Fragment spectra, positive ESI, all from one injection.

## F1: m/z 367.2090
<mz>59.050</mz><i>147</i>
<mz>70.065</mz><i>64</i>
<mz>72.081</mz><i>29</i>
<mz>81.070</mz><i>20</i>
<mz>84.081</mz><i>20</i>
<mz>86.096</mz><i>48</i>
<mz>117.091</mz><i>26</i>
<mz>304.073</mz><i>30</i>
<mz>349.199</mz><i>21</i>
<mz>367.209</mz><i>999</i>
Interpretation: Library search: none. No formula scored well. Precursor loses H2O to 349.199. By mass alone: 86.096 C5H12N+, 84.081 C5H10N+, 81.070 C6H9+, 72.081 C4H10N+, 70.065 C4H8N+, 59.050 C3H7O+. Possible markers: 86.096 (leucine or isoleucine immonium), 70.065 (proline immonium). Retention 3.3 min.

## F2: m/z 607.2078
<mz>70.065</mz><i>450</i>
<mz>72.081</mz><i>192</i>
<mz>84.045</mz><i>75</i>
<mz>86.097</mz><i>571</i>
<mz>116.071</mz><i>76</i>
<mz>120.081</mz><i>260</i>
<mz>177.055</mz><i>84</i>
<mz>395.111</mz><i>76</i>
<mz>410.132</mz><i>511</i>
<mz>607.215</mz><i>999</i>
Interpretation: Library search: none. Tentative formulas, best first: C23H35N4O15+ 0.13. By mass alone: 120.081 C8H10N+, 116.071 C5H10NO2+, 86.097 C5H12N+, 84.045 C4H6NO+, 72.081 C4H10N+, 70.065 C4H8N+. Possible markers: 120.081 (phenylalanine immonium), 86.097 (leucine or isoleucine immonium), 70.065 (proline immonium). Retention 3.3 min.

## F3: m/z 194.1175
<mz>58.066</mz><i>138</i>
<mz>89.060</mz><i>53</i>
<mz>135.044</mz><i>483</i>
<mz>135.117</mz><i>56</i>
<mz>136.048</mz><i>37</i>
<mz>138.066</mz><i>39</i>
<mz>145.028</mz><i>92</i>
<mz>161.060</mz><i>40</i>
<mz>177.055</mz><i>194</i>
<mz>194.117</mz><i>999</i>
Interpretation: Ion formula probably C11H16NO2+. Retention 3.4 min.
Candidates for C11H16NO2 [M]+, with the chance of each: (4-carboxyphenyl)methyl-trimethylazanium, C[N+](C)(C)Cc1ccc(C(=O)O)cc1 (0.16); none of these (0.84)
Annotated peaks: m/z 58.066 C3H8N+; m/z 135.044 C8H7O2+ (loss of C3H9N); m/z 135.117 C10H15+ (loss of CHNO2); m/z 194.117 C11H16NO2+ (precursor)

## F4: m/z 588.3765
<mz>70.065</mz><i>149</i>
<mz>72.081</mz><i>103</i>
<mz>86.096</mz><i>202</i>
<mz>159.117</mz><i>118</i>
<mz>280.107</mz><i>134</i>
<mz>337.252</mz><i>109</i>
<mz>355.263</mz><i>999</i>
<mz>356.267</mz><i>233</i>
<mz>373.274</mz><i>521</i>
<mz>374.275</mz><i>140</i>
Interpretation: Ion formula C30H54NO10+; adduct and structure open. Some main peaks are unassigned, so the spectrum may be mixed. Retention 3.4 min.

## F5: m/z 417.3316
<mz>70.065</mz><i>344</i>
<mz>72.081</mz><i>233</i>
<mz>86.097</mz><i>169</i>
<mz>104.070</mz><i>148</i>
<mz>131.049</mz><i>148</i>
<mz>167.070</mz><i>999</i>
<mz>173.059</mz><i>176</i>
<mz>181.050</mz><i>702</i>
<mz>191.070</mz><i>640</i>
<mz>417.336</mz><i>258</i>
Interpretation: Ion formula probably C22H45N2O5+. This scan alone may not settle the call. Retention 3.4 min.
Annotated peaks: m/z 70.065 C4H8N+; m/z 72.081 C4H10N+; m/z 86.097 C5H12N+; m/z 104.070 C4H10NO2+; m/z 131.049 C9H7O+; m/z 167.070 C9H11O3+; m/z 173.059 C11H9O2+; m/z 181.050 C9H9O4+; m/z 191.070 C11H11O3+; m/z 417.336 C22H45N2O5+ (precursor)

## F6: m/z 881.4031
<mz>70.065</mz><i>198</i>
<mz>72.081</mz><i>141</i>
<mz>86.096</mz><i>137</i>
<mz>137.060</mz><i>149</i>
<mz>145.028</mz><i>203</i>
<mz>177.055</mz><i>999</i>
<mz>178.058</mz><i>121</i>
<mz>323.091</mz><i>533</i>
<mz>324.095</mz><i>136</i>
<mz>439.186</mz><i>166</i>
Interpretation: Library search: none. No formula scored well. By mass alone: 86.096 C5H12N+, 72.081 C4H10N+, 70.065 C4H8N+. Possible markers: 70.065 (proline immonium). Retention 3.4 min.

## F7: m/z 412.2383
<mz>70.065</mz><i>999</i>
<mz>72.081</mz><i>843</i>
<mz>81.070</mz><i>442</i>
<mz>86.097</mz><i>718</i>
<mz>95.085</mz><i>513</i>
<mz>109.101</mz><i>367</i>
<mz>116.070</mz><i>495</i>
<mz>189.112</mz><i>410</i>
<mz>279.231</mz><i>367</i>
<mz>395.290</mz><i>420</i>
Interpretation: Ion formula probably C18H38NO7S+. This scan alone may not settle the call. Retention 3.5 min.
Annotated peaks: m/z 81.070 C6H9+; m/z 95.085 C7H11+; m/z 109.101 C8H13+; m/z 189.112 C9H17O4+

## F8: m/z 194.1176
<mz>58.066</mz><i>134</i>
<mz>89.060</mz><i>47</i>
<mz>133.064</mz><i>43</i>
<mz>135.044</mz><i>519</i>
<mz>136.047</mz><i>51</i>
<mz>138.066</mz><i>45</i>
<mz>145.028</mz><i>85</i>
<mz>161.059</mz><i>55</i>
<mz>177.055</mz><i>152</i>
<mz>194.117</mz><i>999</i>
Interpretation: Ion formula probably C11H16NO2+. Retention 3.6 min.
Candidates for C11H16NO2 [M]+, with the chance of each: (4-carboxyphenyl)methyl-trimethylazanium, C[N+](C)(C)Cc1ccc(C(=O)O)cc1 (0.16); none of these (0.84)
Annotated peaks: m/z 58.066 C3H8N+; m/z 133.064 C9H9O+ (loss of C2H7NO); m/z 135.044 C8H7O2+ (loss of C3H9N); m/z 194.117 C11H16NO2+ (precursor)

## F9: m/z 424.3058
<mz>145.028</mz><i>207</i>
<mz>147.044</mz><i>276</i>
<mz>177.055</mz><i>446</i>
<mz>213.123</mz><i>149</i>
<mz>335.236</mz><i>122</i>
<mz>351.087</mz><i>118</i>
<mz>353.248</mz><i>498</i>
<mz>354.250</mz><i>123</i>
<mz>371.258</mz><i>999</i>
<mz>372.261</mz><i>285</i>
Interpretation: Ion C24H42NO5+, likely [M+NH4]+ of C24H38O5; structure open. Class: Steroids and steroid derivatives. Retention 3.7 min.
Candidates for C24H38O5 [M+NH4]+, with the chance of each: 3-alpha-7-beta-12-keto, CC(CCC(=O)O)C1CCC2C3C(O)CC4CC(O)CCC4(C)C3CC(=O)C12C (0.26); 7-Ketodeoxycholic acid, CC(CCC(=O)O)C1CCC2C3C(=O)CC4CC(O)CCC4(C)C3CC(O)C12C (0.15); 3beta,7alpha,12alpha-Trihydroxychol-5-en-24-oic Acid, CC(CCC(=O)O)C1CCC2C3C(O)C=C4CC(O)CCC4(C)C3CC(O)C12C (0.06); 3-Dehydrocholic acid, CC(CCC(=O)O)C1CCC2C3C(O)CC4CC(=O)CCC4(C)C3CC(O)C12C (0.03); none of these (0.50)
Annotated peaks: m/z 145.028 C9H5O2+; m/z 147.044 C9H7O2+; m/z 177.055 C10H9O3+; m/z 335.236 C24H31O+ (loss of H11NO4); m/z 353.248 C24H33O2+ (loss of H9NO3); m/z 371.258 C24H35O3+ (loss of 2 H2O + NH3)

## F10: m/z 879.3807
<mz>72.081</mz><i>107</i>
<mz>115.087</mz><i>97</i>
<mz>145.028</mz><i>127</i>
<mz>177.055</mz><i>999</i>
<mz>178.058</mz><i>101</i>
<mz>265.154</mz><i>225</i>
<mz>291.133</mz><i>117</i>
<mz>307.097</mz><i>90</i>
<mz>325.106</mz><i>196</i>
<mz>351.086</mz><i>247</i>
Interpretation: Ion formula probably C48H55N4O12+. Retention 3.7 min.
Annotated peaks: m/z 72.081 C4H10N+; m/z 115.087 C5H11N2O+; m/z 145.028 C9H5O2+; m/z 177.055 C10H9O3+; m/z 265.154 C14H21N2O3+; m/z 291.133 C15H19N2O4+

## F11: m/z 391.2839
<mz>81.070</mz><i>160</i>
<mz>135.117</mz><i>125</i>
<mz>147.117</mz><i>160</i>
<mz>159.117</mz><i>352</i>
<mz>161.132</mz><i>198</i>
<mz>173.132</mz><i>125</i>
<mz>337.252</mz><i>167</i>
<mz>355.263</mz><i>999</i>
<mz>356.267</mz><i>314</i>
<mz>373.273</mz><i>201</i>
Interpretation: Likely cholic acid, CC(CCC(=O)O)C1CCC2C3C(O)CC4CC(O)CCC4(C)C3CC(O)C12C or a close isomer (C24H40O5, [M+H-H2O]+). Class: Steroids and steroid derivatives. Retention 3.9 min.
Candidates, with the chance of each: cholic acid, CC(CCC(=O)O)C1CCC2C3C(O)CC4CC(O)CCC4(C)C3CC(O)C12C as [M+H-H2O]+ (0.35); CC(CCC(=O)O)C1CCC2C3CCC4CC(O)CCC4(C)C34OC4CC12C as [M+H]+ (0.04); 3beta-Hydroxy-11-oxo-5beta-cholan-24-oic Acid, CC(CCC(=O)O)C1CCC2C3CCC4CC(O)CCC4(C)C3C(=O)CC12C as [M+H]+ (0.04); CC(CCC(=O)O)C1CCC2C3C(O)CC4CC(O)CCC4(C)C3C(O)CC12C as [M+H-H2O]+ (0.04); 3alpha,12alpha,15alpha-Trihydroxy-5beta-cholan-24-oic Acid, CC(CCC(=O)O)C1CC(O)C2C3CCC4CC(O)CCC4(C)C3CC(O)C12C as [M+H-H2O]+ (0.04); none of these (0.49)
Annotated peaks: m/z 81.070 C6H9+; m/z 135.117 C10H15+; m/z 147.117 C11H15+; m/z 159.117 C12H15+; m/z 161.132 C12H17+; m/z 173.132 C13H17+; m/z 337.252 C24H33O+ (loss of 3 H2O); m/z 355.263 C24H35O2+ (loss of 2 H2O); m/z 373.273 C24H37O3+ (loss of H2O)

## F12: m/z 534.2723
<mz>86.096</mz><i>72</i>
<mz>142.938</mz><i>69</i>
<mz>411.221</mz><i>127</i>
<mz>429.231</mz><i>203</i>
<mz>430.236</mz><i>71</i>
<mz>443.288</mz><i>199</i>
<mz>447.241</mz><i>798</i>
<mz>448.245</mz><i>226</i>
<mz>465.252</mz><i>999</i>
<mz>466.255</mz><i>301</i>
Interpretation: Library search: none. Tentative formulas, best first: C25H44NO9S+ 0.37. By mass alone: 86.096 C5H12N+. Retention 3.9 min.

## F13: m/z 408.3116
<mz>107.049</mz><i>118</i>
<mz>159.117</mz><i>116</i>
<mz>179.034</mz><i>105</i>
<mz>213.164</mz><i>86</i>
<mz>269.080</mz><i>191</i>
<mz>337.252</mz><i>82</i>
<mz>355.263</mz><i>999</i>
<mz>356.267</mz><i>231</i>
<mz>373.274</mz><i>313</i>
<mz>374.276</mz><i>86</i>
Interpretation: Tentatively 7alpha-hydroxy-3-oxo-5beta-cholan-24-oate, CC(CCC(=O)O)C1CCC2C3C(O)CC4CC(=O)CCC4(C)C3CCC12C or a related isomer (C24H38O4, [M+NH4]+). Class: Steroids and steroid derivatives. Retention 3.9 min.
Candidates for C24H38O4 [M+NH4]+, with the chance of each: Apocholic acid, CC(CCC(=O)O)C1CCC2=C3CCC4CC(O)CCC4(C)C3CC(O)C21C (0.30); 7alpha-hydroxy-3-oxo-5beta-cholan-24-oate, CC(CCC(=O)O)C1CCC2C3C(O)CC4CC(=O)CCC4(C)C3CCC12C (0.12); none of these (0.58)
Annotated peaks: m/z 107.049 C7H7O+; m/z 159.117 C12H15+; m/z 179.034 C9H7O4+; m/z 213.164 C16H21+; m/z 337.252 C24H33O+ (loss of H9NO3); m/z 355.263 C24H35O2+ (loss of 2 H2O + NH3); m/z 373.274 C24H37O3+ (loss of H2O + NH3)

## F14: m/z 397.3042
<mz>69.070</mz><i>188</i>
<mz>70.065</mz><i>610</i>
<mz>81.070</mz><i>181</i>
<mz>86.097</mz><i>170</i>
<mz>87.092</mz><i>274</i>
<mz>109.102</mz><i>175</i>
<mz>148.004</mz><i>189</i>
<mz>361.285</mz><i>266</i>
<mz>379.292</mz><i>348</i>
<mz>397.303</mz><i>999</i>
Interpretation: Ion formula probably C22H41N2O4+. Retention 4.1 min.
Annotated peaks: m/z 69.070 C5H9+; m/z 70.065 C4H8N+; m/z 81.070 C6H9+; m/z 86.097 C5H12N+; m/z 87.092 C4H11N2+; m/z 109.102 C8H13+; m/z 361.285 C22H37N2O2+ (loss of 2 H2O); m/z 397.303 C22H41N2O4+ (precursor)

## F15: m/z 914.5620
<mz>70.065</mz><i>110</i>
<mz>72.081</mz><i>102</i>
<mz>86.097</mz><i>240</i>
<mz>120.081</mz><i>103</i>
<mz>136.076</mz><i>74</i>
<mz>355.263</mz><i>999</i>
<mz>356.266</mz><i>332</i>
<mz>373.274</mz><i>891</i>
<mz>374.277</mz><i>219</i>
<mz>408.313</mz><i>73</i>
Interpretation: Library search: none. No formula scored well. By mass alone: 120.081 C8H10N+, 86.097 C5H12N+, 72.081 C4H10N+, 70.065 C4H8N+. Possible markers: 86.097 (leucine or isoleucine immonium). Retention 4.1 min.

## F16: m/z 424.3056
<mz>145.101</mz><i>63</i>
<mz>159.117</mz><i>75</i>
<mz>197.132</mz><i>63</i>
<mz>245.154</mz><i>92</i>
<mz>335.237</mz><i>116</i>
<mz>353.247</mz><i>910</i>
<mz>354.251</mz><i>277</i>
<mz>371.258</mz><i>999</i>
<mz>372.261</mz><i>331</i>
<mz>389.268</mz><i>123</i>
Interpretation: Likely 3-Dehydrocholic acid, CC(CCC(=O)O)C1CCC2C3C(O)CC4CC(=O)CCC4(C)C3CC(O)C12C or a close isomer (C24H38O5, [M+NH4]+). Class: Steroids and steroid derivatives. Retention 4.1 min.
Candidates for C24H38O5 [M+NH4]+, with the chance of each: 3-Dehydrocholic acid, CC(CCC(=O)O)C1CCC2C3C(O)CC4CC(=O)CCC4(C)C3CC(O)C12C (0.38); none of these (0.62)
Annotated peaks: m/z 145.101 C11H13+; m/z 159.117 C12H15+; m/z 197.132 C15H17+; m/z 335.237 C24H31O+ (loss of H11NO4); m/z 353.247 C24H33O2+ (loss of H9NO3); m/z 371.258 C24H35O3+ (loss of 2 H2O + NH3); m/z 389.268 C24H37O4+ (loss of H2O + NH3)

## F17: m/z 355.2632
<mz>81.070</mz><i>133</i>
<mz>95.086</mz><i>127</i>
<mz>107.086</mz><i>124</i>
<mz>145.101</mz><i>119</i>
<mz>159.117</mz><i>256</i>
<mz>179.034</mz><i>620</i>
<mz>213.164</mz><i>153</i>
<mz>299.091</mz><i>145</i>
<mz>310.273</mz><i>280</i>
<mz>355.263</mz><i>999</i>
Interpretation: Ion formula C24H35O2+; adduct and structure open. Class: Steroids and steroid derivatives. Possibly formed in the source. Retention 4.2 min.
Annotated peaks: m/z 81.070 C6H9+; m/z 95.086 C7H11+; m/z 107.086 C8H11+; m/z 145.101 C11H13+; m/z 159.117 C12H15+; m/z 213.164 C16H21+; m/z 355.263 C24H35O2+ (precursor)

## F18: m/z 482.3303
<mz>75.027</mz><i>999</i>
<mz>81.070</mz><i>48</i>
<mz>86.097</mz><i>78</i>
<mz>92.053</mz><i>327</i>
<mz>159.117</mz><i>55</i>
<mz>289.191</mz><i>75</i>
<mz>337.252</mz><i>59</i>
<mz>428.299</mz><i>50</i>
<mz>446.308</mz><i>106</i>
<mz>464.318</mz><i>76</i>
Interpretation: [M+H]+ of C27H47NO4S; best candidate, uncertain: CSCCNC(=O)CCC(C)C1CCC2C3C(O)C(O)C4CC(O)CCC4(C)C3CCC12C. Class: Steroids and steroid derivatives. Retention 4.2 min.
Candidates for C27H47NO4S [M+H]+, with the chance of each: CSCCNC(=O)CCC(C)C1CCC2C3C(O)C(O)C4CC(O)CCC4(C)C3CCC12C (0.65); CSCCNC(=O)CCC(C)C1CCC2C3C(O)CC4CC(O)CCC4(C)C3CC(O)C12C (0.06); none of these (0.29)
Annotated peaks: m/z 75.027 C3H7S+; m/z 81.070 C6H9+; m/z 86.097 C5H12N+; m/z 92.053 C3H10NS+; m/z 159.117 C12H15+; m/z 337.252 C24H33O+; m/z 428.299 C27H42NOS+ (loss of 3 H2O); m/z 446.308 C27H44NO2S+ (loss of 2 H2O); m/z 464.318 C27H46NO3S+ (loss of H2O)

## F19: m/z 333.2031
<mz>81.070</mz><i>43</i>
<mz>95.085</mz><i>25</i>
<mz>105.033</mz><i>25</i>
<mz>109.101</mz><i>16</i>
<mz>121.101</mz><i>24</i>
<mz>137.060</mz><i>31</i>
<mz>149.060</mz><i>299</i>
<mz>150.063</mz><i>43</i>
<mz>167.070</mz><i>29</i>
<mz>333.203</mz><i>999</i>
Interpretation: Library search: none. Tentative formulas, best first: C18H30NaO4+ 0.43; C15H29N2O6+ 0.24. By mass alone: 121.101 C9H13+, 109.101 C8H13+, 95.085 C7H11+, 81.070 C6H9+. Retention 4.3 min.

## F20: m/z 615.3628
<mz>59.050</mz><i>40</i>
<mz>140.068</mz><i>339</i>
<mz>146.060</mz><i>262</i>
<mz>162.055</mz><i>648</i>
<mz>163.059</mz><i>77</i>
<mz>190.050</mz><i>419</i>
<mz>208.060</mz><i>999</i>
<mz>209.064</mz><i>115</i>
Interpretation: Ion formula probably C34H51N2O8+. Class: Steroids and steroid derivatives. Retention 4.5 min.
Annotated peaks: m/z 59.050 C3H7O+; m/z 146.060 C9H8NO+; m/z 162.055 C9H8NO2+; m/z 190.050 C10H8NO3+; m/z 208.060 C10H10NO4+

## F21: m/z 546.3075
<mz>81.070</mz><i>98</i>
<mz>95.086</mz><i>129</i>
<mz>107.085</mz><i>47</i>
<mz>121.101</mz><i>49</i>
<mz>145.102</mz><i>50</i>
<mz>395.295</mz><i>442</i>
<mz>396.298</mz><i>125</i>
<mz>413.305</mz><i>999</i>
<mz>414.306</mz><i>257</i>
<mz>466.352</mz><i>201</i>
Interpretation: Ion formula probably C27H48NO8S+. This scan alone may not settle the call. Retention 4.5 min.

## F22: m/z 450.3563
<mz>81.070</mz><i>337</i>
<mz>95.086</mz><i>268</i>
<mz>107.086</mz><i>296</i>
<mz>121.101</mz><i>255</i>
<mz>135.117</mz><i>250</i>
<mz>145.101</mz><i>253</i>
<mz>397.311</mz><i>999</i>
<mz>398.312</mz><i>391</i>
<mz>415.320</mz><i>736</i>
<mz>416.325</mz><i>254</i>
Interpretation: Ion C27H48NO4+, likely [M+NH4]+ of C27H44O4; structure open. Class: Steroids and steroid derivatives. Retention 4.6 min.
Candidates for C27H44O4 [M+NH4]+, with the chance of each: 3beta,7alpha-Dihydroxy-5-cholestenoate, CC(CCCC(C)C1CCC2C3C(O)C=C4CC(O)CCC4(C)C3CCC12C)C(=O)O (0.17); CC(CCCC(C)C1CCC2C3=CCC4CC(O)CCC4(C)C3CC(O)C21C)C(=O)O (in silico) (0.03); none of these (0.80)
Annotated peaks: m/z 81.070 C6H9+; m/z 95.086 C7H11+; m/z 107.086 C8H11+; m/z 121.101 C9H13+; m/z 135.117 C10H15+; m/z 145.101 C11H13+; m/z 397.311 C27H41O2+ (loss of 2 H2O + NH3); m/z 415.320 C27H43O3+ (loss of H2O + NH3)

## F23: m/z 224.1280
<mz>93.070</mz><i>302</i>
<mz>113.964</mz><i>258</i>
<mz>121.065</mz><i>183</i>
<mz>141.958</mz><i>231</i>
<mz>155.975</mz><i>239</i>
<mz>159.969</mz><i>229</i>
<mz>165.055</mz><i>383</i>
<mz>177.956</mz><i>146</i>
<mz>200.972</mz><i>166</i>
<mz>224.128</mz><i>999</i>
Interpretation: Ion formula probably C12H18NO3+. Retention 4.6 min.
Annotated peaks: m/z 93.070 C7H9+; m/z 121.065 C8H9O+; m/z 165.055 C9H9O3+ (loss of C3H9N); m/z 224.128 C12H18NO3+ (precursor)

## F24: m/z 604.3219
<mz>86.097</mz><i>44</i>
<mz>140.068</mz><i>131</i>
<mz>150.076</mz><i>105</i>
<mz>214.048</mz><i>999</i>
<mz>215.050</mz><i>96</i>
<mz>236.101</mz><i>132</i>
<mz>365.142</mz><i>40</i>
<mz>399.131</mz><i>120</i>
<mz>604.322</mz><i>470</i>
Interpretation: Ion C34H47NNaO7+, likely [M+Na]+ of C34H47NO7; structure open. This scan alone may not settle the call. Retention 4.8 min.
Candidates for C34H47NO7 [M+Na]+, with the chance of each: CC(CCC(=O)O)C1CCC2C3C(O)CC4CC(OC(=O)CC5C(=O)Nc6ccccc65)CCC4(C)C3CC(O)C12C (in silico) (0.12); none of these (0.88)
Annotated peaks: m/z 86.097 C5H12N+; m/z 140.068 C5H11NNaO2+; m/z 150.076 C5H12NO4+; m/z 214.048 C10H9NNaO3+; m/z 604.322 C34H47NNaO7+ (precursor)

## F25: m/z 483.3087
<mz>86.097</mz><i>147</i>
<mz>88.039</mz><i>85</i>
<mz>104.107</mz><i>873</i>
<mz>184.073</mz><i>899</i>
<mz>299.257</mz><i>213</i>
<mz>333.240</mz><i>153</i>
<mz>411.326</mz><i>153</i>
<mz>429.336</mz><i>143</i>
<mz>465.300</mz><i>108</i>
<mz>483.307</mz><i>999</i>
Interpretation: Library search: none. No formula scored well. Precursor loses H2O to 465.300. By mass alone: 104.107 C5H14NO+, 88.039 C3H6NO2+, 86.097 C5H12N+. Possible markers: 104.107 (choline). Retention 5.0 min.

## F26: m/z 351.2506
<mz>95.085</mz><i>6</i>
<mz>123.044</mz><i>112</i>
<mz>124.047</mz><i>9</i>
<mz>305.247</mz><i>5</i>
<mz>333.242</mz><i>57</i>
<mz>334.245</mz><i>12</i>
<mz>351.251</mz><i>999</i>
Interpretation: Ion formula probably C21H35O4+. This scan alone may not settle the call. Retention 5.2 min.
Annotated peaks: m/z 95.085 C7H11+; m/z 123.044 C7H7O2+; m/z 305.247 C20H33O2+ (loss of CH2O2); m/z 333.242 C21H33O3+ (loss of H2O); m/z 351.251 C21H35O4+ (precursor)

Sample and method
Species: Mus musculus
MS platform: Q Exactive
Material: feces
Strain: C57BL/6N
Method: C18 UHPLC, Q Exactive, positive mode
Project: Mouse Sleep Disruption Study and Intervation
